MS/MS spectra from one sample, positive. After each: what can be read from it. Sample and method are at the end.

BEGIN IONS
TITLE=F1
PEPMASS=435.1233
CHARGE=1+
61.0400 53
120.0808 11 C8H10N+
131.0467 11 C7H8NaO+
142.0475 100 C4H9NNaO3+
158.0438 61
163.0755 13 C10H11O2+
168.0270 13
188.0706 17 C11H10NO2+
290.0853 60
316.0635 25 C11H11N5NaO5+ (C4H9NO3 lost)
END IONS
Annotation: [M+Na]+ of C15H20N6O8, probably N6-Threonylcarbamoyladenosine, CC(O)C(NC(=O)Nc1ncnc2c1ncn2C1OC(CO)C(O)C1O)C(=O)O. Likely class: Purine nucleosides. Estimated probability 0.74. RT = 118 s.
Structure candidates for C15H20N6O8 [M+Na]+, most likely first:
  N6-Threonylcarbamoyladenosine, CC(O)C(NC(=O)Nc1ncnc2c1ncn2C1OC(CO)C(O)C1O)C(=O)O (0.74)
  none of these (0.26)

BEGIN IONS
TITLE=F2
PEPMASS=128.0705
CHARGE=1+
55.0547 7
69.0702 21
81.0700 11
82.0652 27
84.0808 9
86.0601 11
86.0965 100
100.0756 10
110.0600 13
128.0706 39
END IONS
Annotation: Tentative composition C6H10NO2+. RT = 122 s

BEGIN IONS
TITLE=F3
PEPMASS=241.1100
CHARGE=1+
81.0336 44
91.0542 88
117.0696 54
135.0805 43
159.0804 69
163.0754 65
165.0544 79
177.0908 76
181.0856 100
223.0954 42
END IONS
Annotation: Fragments with one fitting formula: 135.0805 C9H11O+, 117.0696 C9H9+, 91.0542 C7H7+, 81.0336 C5H5O+. No formula scored well. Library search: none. RT = 122 s

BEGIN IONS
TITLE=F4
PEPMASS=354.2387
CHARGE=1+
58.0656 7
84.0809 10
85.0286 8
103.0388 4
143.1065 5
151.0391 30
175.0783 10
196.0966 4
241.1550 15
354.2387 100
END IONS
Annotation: Fragments with one fitting formula: 103.0388 C4H7O3+, 85.0286 C4H5O2+, 84.0809 C5H10N+, 58.0656 C3H8N+. No formula scored well. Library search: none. RT = 125 s

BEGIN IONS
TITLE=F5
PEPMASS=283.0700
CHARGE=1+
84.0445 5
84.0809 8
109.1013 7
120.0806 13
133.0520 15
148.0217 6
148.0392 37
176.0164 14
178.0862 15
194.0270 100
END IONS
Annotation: Fragments with one fitting formula: 120.0806 C8H10N+, 84.0809 C5H10N+, 84.0445 C4H6NO+. No formula scored well. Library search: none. RT = 127 s

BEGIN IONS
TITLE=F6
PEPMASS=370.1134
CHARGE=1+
96.0443 100 C5H6NO+
97.0284 25 C5H5O2+
105.0699 8 C8H9+
140.0341 13 C6H6NO3+
149.0597 66 C9H9O2+
158.0448 23 C6H8NO4+
176.0557 11 C6H10NO5+ (C10H10O4 lost)
194.0812 29 C10H12NO3+ (C6H8O6 lost)
195.0654 16 C10H11O4+ (C6H9NO5 lost)
352.1029 23 C16H18NO8+ (H2O lost)
END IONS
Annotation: Tentative composition C16H20NO9+. Estimated probability 0.58. RT = 130 s

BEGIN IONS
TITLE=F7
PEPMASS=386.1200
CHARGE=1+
103.0390 14 C4H7O3+
110.0599 13 C6H8NO+
114.0371 100 C5H8NS+
119.0524 7 C5H11OS+
130.0499 9 C5H8NO3+
133.1009 9 C10H13+
149.0595 23 C9H9O2+
178.0353 94 C6H12NOS2+
209.0805 17 C11H13O4+ (C5H11N3S2 lost)
212.0229 9
END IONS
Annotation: Tentative composition C16H24N3O4S2+. Estimated probability 0.61. RT = 130 s

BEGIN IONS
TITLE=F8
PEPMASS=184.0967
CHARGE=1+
79.0544 3
81.0700 22 C6H9+ (C3H5NO3 lost)
107.0855 3
109.0647 100 C7H9O+ (C2H5NO2 lost)
110.0680 3
125.1073 3
126.0912 11 C7H12NO+ (C2H2O2 lost)
149.0961 2
END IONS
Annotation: Ion C9H14NO3+, likely [M+H]+ of C9H13NO3; structure open. Likely class: Carboxylic acids and derivatives. Estimated probability 0.71. RT = 133 s

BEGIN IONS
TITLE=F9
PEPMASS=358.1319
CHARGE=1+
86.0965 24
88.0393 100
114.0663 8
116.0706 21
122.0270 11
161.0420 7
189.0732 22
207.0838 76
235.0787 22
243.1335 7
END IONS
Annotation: Fragments with one fitting formula: 116.0706 C5H10NO2+, 88.0393 C3H6NO2+, 86.0965 C5H12N+. Formula candidates: C16H24NO6S+, score 0.43. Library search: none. RT = 138 s

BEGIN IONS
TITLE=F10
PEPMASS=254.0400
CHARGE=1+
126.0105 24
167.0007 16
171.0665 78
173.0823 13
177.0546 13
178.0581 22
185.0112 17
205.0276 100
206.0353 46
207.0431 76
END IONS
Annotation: No formula scored well. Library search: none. RT = 140 s

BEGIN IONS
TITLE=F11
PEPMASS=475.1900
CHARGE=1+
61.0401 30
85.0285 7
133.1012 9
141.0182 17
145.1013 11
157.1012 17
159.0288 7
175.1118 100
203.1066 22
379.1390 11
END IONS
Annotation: Fragments with one fitting formula: 157.1012 C12H13+, 145.1013 C11H13+, 133.1012 C10H13+, 85.0285 C4H5O2+. Formula candidates: C20H31N2O11+, score 0.18. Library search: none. RT = 142 s

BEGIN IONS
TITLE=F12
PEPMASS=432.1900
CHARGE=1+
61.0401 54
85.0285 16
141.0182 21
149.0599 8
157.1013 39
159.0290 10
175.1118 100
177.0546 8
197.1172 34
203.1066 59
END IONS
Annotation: Fragments with one fitting formula: 157.1013 C12H13+, 85.0285 C4H5O2+. No formula scored well. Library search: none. RT = 144 s

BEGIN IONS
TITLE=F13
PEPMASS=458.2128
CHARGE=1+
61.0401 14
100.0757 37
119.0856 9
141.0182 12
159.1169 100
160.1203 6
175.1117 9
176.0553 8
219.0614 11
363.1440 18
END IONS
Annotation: Fragments with one fitting formula: 159.1169 C12H15+, 119.0856 C9H11+, 100.0757 C5H10NO+. Formula candidates: C20H32N3O9+, score 0.33. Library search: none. RT = 144 s

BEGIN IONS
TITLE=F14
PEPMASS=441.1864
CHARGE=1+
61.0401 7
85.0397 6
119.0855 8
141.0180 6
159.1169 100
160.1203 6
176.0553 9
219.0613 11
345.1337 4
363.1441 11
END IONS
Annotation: Fragments with one fitting formula: 159.1169 C12H15+, 119.0855 C9H11+, 85.0397 C3H5N2O+. Formula candidates: C20H29N2O9+, score 0.41. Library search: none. RT = 144 s

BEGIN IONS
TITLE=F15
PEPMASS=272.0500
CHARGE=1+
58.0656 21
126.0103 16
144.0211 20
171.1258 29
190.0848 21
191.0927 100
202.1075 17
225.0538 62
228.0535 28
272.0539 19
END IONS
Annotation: Fragments with one fitting formula: 58.0656 C3H8N+. No formula scored well. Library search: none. RT = 144 s

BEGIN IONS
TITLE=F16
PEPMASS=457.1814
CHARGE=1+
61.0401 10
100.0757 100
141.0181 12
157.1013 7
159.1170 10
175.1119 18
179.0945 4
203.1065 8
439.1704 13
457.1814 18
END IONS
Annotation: Mass differences fit H2O to 439.1704. Formula candidates: C20H29N2O10+, score 0.64. Top candidate: [M+H]+ of C20H28N2O10. If C20H29N2O10+: main product ions: 439.1704 C20H27N2O9+, 203.1065 C13H15O2+, 175.1119 C12H15O+, 159.1170 C12H15+, 157.1013 C12H13+, 141.0181 C6H5O4+, 100.0757 C5H10NO+. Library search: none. RT = 145 s

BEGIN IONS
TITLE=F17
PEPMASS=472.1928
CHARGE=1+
61.0401 7
87.0441 6 C4H7O2+
89.0597 10 C4H9O2+
114.0663 9 C4H8N3O+
133.0860 7 C6H13O3+
141.0182 11 C6H5O4+
145.1011 8 C11H13+
173.0959 10 C12H13O+
191.1066 100 C12H15O2+
395.1338 10 C19H23O9+ (CH7N3O lost)
END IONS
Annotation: Tentative composition C20H30N3O10+. This ion alone may not settle the call. Estimated probability 0.75. RT = 154 s

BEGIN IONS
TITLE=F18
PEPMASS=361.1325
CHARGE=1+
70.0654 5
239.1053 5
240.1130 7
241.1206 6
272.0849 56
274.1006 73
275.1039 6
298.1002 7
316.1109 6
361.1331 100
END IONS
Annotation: Formula candidates: C17H21N4O3S+, score 0.86. Top candidate: [M+H]+ of C17H20N4O3S. If C17H21N4O3S+: fragments: 316.1109 C16H18N3O2S+, 298.1002 C16H16N3OS+, 274.1006 C14H16N3OS+, 272.0849 C14H14N3OS+, 240.1130 C14H14N3O+, 70.0654 C4H8N+. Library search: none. RT = 155 s

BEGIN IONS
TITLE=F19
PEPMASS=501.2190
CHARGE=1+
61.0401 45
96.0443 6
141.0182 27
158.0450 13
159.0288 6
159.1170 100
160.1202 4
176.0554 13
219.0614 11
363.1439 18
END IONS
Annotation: Fragments with one fitting formula: 159.1170 C12H15+, 96.0443 C5H6NO+. Formula candidates: C21H33N4O10+, score 0.12. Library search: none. RT = 159 s

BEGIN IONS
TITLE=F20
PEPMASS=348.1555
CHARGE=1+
108.0444 3 C6H6NO+
114.0662 61 C4H8N3O+
143.0857 6 C11H11+
168.0656 5 C8H10NO3+ (C9H12N2O2 lost)
171.0805 25 C12H11O+ (C5H11N3O4 lost)
182.0811 4 C9H12NO3+ (C8H10N2O2 lost)
217.0861 35 C13H13O3+ (C4H9N3O2 lost)
284.1389 19 C16H18N3O2+ (CH2O2 + H2O lost)
330.1446 19 C17H20N3O4+ (H2O lost)
348.1556 100 C17H22N3O5+ (precursor)
END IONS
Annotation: Tentative composition C17H22N3O5+. Estimated probability 0.59. RT = 160 s

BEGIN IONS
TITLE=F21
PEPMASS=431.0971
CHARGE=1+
61.0401 11
85.0285 10 C4H5O2+
95.0855 4
103.0391 4 C4H7O3+
157.1013 5 C12H13+
175.1116 10
203.1066 14 C13H15O2+
237.1848 9
255.0651 100 C15H11O4+ (C6H8O6 lost)
256.0685 7
END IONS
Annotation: Ion C21H19O10+, likely [M+H]+ of C21H18O10; structure open. This scan alone may not settle the call. Estimated probability 0.87. RT = 163 s

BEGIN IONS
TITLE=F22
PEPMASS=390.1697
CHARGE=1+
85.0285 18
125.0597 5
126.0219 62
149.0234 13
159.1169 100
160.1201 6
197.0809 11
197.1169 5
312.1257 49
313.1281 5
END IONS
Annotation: Fragments with one fitting formula: 159.1169 C12H15+, 85.0285 C4H5O2+. No formula scored well. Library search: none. RT = 164 s

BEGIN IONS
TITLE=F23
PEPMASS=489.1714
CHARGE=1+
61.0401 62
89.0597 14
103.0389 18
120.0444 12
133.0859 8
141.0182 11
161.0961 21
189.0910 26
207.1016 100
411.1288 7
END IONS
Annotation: Formula candidates: C20H29N2O12+, score 0.66. Top candidate: [M+H]+ of C20H28N2O12. If C20H29N2O12+: main product ions: 411.1288 C19H23O10+, 207.1016 C12H15O3+, 189.0910 C12H13O2+, 161.0961 C11H13O+, 141.0182 C6H5O4+, 133.0859 C6H13O3+, 120.0444 C7H6NO+, 103.0389 C4H7O3+, 89.0597 C4H9O2+. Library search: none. RT = 166 s

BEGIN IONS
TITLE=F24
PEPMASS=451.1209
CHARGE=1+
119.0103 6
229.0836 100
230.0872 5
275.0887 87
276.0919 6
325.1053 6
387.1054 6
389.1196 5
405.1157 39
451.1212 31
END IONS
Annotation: Mass differences fit CH2O2 to 405.1157, C6H8O6 to 275.0887. No formula scored well. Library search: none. RT = 166 s

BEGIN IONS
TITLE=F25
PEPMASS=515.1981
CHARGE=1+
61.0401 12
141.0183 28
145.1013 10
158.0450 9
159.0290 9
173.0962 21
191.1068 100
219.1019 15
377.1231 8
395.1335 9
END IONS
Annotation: Fragments with one fitting formula: 145.1013 C11H13+. Formula candidates: C21H31N4O11+, score 0.09. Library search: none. RT = 167 s

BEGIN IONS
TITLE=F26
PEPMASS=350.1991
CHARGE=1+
85.0285 100 C4H5O2+
98.9842 10
114.0663 9
125.0960 27 C8H13O+
143.1063 10 C8H15O2+
161.0961 18 C11H13O+ (C5H19NO4S lost)
171.0051 17
227.1278 23 C12H19O4+ (C4H13NOS lost)
286.2006 90 C15H28NO4+ (CH4OS lost)
350.1965 22 C16H32NO5S+ (precursor)
END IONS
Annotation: Tentative composition C16H32NO5S+. Estimated probability 0.52. RT = 171 s

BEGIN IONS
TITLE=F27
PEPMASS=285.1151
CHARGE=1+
85.0285 25 C4H5O2+
123.0804 6 C8H11O+ (C6H10O3S lost)
129.0698 9 C10H9+ (C4H12O4S lost)
157.1012 100 C12H13+ (C2H8O4S lost)
158.1058 7
175.1117 12 C12H15O+ (C2H6O3S lost)
221.0995 16 C13H17OS+ (CH2O2 + H2O lost)
239.1099 39 C13H19O2S+ (CH2O2 lost)
267.1041 11 C14H19O3S+ (H2O lost)
285.1115 9
END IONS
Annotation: Ion C14H21O4S+, likely [M+H]+ of C14H20O4S; structure open. Estimated probability 0.82. RT = 171 s

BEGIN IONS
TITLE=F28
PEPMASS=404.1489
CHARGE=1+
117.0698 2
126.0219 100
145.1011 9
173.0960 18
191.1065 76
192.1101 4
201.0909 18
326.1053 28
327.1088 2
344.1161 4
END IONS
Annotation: Fragments with one fitting formula: 145.1011 C11H13+. Formula candidates: C16H26N3O7S+, score 0.11. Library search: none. RT = 171 s

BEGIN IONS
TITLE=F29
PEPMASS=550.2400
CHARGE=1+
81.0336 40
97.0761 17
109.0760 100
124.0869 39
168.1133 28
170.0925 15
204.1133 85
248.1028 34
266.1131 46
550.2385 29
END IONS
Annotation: Fragments with one fitting formula: 124.0869 C6H10N3+, 109.0760 C6H9N2+, 97.0761 C5H9N2+, 81.0336 C5H5O+. Formula candidates: C26H36N3O10+, score 0.11. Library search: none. RT = 172 s

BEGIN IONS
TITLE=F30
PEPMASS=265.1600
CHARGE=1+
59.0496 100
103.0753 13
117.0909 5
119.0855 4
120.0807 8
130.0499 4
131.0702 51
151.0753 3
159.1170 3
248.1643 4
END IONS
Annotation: Fragments with one fitting formula: 131.0702 C6H11O3+, 59.0496 C3H7O+. No formula scored well. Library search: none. RT = 174 s

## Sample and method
Organism: Homo sapiens
Instrument: Q Exactive
Preparation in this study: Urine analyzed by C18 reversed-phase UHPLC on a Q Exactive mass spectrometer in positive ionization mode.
Clinical group: healthy
Material: urine
Method: C18 RP-UHPLC positive mode, Q Exactive
Dataset: SEED Grants - - Urine
Tags: GNPS, Urine, SEED Grants, Metabolomics
